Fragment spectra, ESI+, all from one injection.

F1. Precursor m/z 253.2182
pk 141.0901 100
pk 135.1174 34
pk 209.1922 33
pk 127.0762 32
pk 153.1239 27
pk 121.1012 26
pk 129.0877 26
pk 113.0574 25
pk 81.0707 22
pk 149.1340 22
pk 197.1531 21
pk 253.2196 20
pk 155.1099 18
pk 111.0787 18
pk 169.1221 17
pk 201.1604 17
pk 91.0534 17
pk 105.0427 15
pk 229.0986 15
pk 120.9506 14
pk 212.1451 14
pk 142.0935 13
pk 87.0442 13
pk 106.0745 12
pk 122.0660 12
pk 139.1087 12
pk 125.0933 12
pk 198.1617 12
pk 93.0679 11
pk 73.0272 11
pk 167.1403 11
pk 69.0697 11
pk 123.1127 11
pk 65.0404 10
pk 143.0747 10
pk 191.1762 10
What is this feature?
Composition C16H29O2+; not identified further. It comes off at 437 s.

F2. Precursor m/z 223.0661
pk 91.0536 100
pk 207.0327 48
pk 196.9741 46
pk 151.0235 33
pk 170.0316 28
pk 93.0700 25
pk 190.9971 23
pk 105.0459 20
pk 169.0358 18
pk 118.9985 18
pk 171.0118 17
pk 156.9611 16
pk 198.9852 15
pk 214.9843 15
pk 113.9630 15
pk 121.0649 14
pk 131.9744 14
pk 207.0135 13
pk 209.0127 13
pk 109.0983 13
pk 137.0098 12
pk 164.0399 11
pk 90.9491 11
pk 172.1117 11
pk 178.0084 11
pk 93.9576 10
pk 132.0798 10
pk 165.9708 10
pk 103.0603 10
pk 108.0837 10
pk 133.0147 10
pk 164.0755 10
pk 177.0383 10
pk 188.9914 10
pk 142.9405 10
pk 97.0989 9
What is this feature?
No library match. No confident formula. It comes off at 446 s.

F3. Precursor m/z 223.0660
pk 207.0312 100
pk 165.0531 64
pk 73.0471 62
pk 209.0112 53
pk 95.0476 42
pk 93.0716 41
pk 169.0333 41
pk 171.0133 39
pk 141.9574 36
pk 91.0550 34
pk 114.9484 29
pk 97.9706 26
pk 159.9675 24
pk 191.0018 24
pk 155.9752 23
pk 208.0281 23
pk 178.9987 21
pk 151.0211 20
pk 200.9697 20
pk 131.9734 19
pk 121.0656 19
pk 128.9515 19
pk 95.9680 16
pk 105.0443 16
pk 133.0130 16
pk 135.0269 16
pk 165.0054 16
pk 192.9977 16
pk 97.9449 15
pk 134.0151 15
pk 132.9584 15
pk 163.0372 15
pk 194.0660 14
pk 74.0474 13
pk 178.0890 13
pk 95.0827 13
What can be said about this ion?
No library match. No confident formula. Precursor loses 3 H2O to 169.0333. Small ions: 121.0656 C8H9O+, 105.0443 C6H5N2+, 91.0550 C7H7+. It comes off at 449 s.

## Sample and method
MS platform: Xevo G2 Q-Tof
Run type: medium control
Data set: Stachybotrys at
